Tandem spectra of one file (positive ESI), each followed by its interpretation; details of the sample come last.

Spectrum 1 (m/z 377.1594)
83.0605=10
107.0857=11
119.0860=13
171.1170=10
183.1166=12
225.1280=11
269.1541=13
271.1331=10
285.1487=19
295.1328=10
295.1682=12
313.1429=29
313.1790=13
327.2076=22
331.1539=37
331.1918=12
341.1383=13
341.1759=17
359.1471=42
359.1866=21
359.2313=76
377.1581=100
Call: Tentative composition C20H25O7+. Confidence 0.88. Elutes at 6.4 min.
Annotated peaks: 377.1581: precursor; 341.1383: C20H21O5+; 331.1539: C19H23O5+; 313.1429: C19H21O4+; 295.1328: C19H19O3+; 285.1487: C18H21O3+; 271.1331: C17H19O3+; 269.1541: C18H21O2+; 225.1280: C16H17O+; 183.1166: C14H15+; 171.1170: C13H15+; 119.0860: C9H11+; 107.0857: C8H11+

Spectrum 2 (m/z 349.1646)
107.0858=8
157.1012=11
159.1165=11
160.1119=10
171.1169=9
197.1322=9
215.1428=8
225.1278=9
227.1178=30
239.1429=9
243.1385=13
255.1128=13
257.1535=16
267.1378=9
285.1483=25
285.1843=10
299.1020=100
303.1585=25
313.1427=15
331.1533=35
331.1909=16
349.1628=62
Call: Composition C19H25O6+; not identified further. Elutes at 6.5 min.

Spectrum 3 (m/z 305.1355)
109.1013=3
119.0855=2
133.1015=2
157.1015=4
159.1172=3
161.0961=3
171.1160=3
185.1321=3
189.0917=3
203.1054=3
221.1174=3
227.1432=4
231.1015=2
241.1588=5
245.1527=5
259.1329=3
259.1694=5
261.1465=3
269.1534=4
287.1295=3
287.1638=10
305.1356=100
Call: C15H22NaO5+; most likely C15H22O5 as [M+Na]+. No structure assigned. Confidence 0.76. Elutes at 6.8 min.
Annotated peaks: 305.1356: precursor; 261.1465: C14H22NaO3+; 231.1015: C14H15O3+; 221.1174: C13H17O3+; 189.0917: C12H13O2+; 185.1321: C14H17+; 171.1160: C13H15+; 161.0961: C11H13O+; 159.1172: C12H15+; 157.1015: C12H13+; 133.1015: C10H13+; 119.0855: C9H11+; 109.1013: C8H13+
Candidates for C15H22O5 [M+Na]+, with the chance of each: artemisinin, CC1CCC2C(C)C(=O)OC3OC4(C)CCC1C32OO4 (0.15); CC1CCC2C(C)C(=O)OC23C2OOC(C)(CCC13)O2 (0.03); none of these (0.82)

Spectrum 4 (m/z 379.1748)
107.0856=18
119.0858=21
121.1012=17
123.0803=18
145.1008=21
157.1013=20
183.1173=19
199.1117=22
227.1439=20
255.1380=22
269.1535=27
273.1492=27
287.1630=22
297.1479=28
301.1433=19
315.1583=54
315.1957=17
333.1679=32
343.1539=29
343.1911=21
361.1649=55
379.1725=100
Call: Losses from the precursor: H2O to 361.1649, 2 H2O to 343.1539, CH2O2 + H2O to 315.1583, C6H12O6 to 199.1117. Low-mass fragments fit 157.1013 C12H13+, 123.0803 C8H11O+, 121.1012 C9H13+, 119.0858 C9H11+, 107.0856 C8H11+. Elutes at 6.7 min.

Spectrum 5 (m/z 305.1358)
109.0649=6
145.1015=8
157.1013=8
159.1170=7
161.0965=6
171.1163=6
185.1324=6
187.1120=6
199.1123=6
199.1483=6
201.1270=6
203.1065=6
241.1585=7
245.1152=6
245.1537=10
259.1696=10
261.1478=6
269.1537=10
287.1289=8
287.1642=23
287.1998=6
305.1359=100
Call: C15H22NaO5+; most likely C15H22O5 as [M+Na]+. No structure assigned. Confidence 0.76. Elutes at 6.7 min.
Annotated peaks: 305.1359: precursor; 245.1152: C13H18NaO3+; 203.1065: C13H15O2+; 201.1270: C14H17O+; 199.1123: C14H15O+; 187.1120: C13H15O+; 185.1324: C14H17+; 171.1163: C13H15+; 161.0965: C11H13O+; 159.1170: C12H15+; 157.1013: C12H13+; 109.0649: C7H9O+

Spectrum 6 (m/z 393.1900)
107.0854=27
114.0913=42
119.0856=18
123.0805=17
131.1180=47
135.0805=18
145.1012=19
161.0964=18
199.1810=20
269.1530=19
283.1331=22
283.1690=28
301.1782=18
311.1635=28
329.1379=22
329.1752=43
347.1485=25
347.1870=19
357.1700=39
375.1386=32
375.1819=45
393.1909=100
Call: C21H29O7+; most likely C21H28O7 as [M+H]+. No structure assigned. Class: Prenol lipids. This scan alone may not settle the call. Confidence 0.82. Elutes at 6.5 min.
Annotated peaks: 393.1909: precursor; 357.1700: C21H25O5+; 347.1485: C19H23O6+; 329.1752: C20H25O4+; 329.1379: C19H21O5+; 311.1635: C20H23O3+; 283.1690: C19H23O2+; 283.1331: C18H19O3+; 269.1530: C18H21O2+; 161.0964: C11H13O+; 135.0805: C9H11O+; 123.0805: C8H11O+; 119.0856: C9H11+; 107.0854: C8H11+

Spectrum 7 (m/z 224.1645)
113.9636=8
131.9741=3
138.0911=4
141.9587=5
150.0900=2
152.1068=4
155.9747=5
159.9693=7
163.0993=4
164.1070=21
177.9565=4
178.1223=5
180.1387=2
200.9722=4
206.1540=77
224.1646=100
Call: C13H22NO2+; most likely C13H21NO2 as [M+H]+. No structure assigned. Confidence 0.87. Elutes at 8.2 min.
Annotated peaks: 224.1646: precursor; 206.1540: C13H20NO+; 178.1223: C11H16NO+; 164.1070: C10H14NO+; 152.1068: C9H14NO+; 138.0911: C8H12NO+

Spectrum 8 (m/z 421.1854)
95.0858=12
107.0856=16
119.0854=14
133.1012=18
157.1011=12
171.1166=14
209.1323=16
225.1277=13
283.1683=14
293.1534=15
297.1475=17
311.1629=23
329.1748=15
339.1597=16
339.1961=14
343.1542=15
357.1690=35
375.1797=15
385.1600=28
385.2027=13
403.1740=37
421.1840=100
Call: C22H29O8+; most likely C22H28O8 as [M+H]+. No structure assigned. Confidence 0.84. Elutes at 6.4 min.
Annotated peaks: 421.1840: precursor; 403.1740: C22H27O7+; 375.1797: C21H27O6+; 357.1690: C21H25O5+; 343.1542: C20H23O5+; 339.1597: C21H23O4+; 329.1748: C20H25O4+; 297.1475: C19H21O3+; 293.1534: C20H21O2+; 283.1683: C19H23O2+; 225.1277: C16H17O+; 209.1323: C16H17+; 171.1166: C13H15+; 157.1011: C12H13+; 133.1012: C10H13+; 119.0854: C9H11+; 107.0856: C8H11+; 95.0858: C7H11+
Candidates for C22H28O8 [M+H]+, with the chance of each: CC1CC12C(=O)C1=C(C(=O)C2O)C2(C)CCCC(C)(CC(=O)O)C2C(O)C1OC=O (0.10); none of these (0.90)

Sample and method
Source given for the study: environmental samples
MS platform: Q Exactive
Method: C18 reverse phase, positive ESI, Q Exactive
Material: seawater dissolved organic matter
Extract: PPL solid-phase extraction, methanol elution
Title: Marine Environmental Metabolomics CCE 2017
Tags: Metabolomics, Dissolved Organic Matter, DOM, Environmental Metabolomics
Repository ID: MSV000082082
